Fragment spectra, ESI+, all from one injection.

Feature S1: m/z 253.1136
95.0597 (11) = C5H7N2+ / 96.0792 (6) = C6H10N+ / 96.9952 (5) / 97.0374 (7) = C4H5N2O+ / 98.0690 (6) / 100.0745 (8) = C5H10NO+ / 103.0536 (17) = C8H7+ / 107.0479 (12) = C7H7O+ / 108.9965 (5) / 110.0706 (20) / 110.0971 (4) = C7H12N+ / 116.0707 (7) = C5H10NO2+ / 120.0797 (100) = C8H10N+ / 121.0824 (7) / 123.0113 (4) / 125.0267 (9) / 129.1000 (4) / 130.0650 (4) / 130.1209 (6) / 136.0761 (5) = C8H10NO+ / 144.0799 (6) = C10H10N+ / 155.0925 (4) / 165.1025 (5) = C9H13N2O+ / 166.0855 (10) = C9H12NO2+ / 173.0578 (4) = C11H9O2+ / 175.0324 (6) / 195.1101 (7) = C10H15N2O2+ / 195.1488 (6)
Interpretation: [M+H]+ of C12H16N2O4; a weak lead is Ser-phe, NC(CO)C(=O)NC(Cc1ccccc1)C(=O)O or something close to it. Likely class: Carboxylic acids and derivatives. This scan alone may not settle the call. Estimated probability 0.62. Retention 2.3 min.
Candidates for C12H16N2O4 [M+H]+, with the chance of each: Ser-phe, NC(CO)C(=O)NC(Cc1ccccc1)C(=O)O (0.62); none of these (0.38)

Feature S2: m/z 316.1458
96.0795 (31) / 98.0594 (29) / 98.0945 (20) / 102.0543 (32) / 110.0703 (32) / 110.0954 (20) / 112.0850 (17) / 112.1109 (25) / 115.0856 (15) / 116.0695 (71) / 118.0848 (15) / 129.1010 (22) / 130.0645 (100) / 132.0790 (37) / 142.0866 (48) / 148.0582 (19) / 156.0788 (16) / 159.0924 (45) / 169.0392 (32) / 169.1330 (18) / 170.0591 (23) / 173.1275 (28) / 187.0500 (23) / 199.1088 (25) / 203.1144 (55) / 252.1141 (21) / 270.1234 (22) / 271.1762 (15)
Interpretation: Ranked ion formulas (unconfirmed): C17H19FN3O2+, score 0.79. The first would be C17H18FN3O2 as [M+H]+. Under C17H19FN3O2+: fragment formulas: 270.1234 C15H16N3O2+, 203.1144 C12H15N2O+, 187.0500 C10H7N2O2+, 156.0788 C11H10N+, 142.0866 C7H12NO2+, 132.0790 C9H10N+, 118.0848 C5H12NO2+, 116.0695 C5H10NO2+, 115.0856 C5H11N2O+, 112.1109 C7H14N+, 112.0850 C5H10N3+, 110.0954 C7H12N+, 102.0543 C4H8NO2+, 98.0945 C6H12N+, 98.0594 C5H8NO+, 96.0795 C6H10N+. Retention 2.3 min.

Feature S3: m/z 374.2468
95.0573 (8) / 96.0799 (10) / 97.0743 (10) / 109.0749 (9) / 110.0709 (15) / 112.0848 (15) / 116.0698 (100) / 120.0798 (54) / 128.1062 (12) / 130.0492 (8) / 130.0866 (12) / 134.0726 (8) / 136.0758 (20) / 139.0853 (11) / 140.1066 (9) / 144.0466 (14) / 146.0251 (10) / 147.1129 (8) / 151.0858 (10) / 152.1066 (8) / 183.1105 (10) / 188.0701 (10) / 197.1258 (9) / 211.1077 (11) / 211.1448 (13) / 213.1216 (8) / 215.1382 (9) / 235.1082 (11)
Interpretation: Ranked ion formulas (unconfirmed): C18H36N3O3S+, score 0.09. Low-mass fragments fit 116.0698 C5H10NO2+. Retention 4.5 min.

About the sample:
Organism or sample type: Photorhabdus or Xenorhabdus
MS platform: impact
Preparation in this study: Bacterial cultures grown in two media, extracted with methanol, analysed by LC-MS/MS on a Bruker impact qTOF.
Material: bacterial culture extract
Extract: methanol
Method: Bruker impact qTOF LC-MS/MS
Dataset: PhotoXeno Thai screen
Tags: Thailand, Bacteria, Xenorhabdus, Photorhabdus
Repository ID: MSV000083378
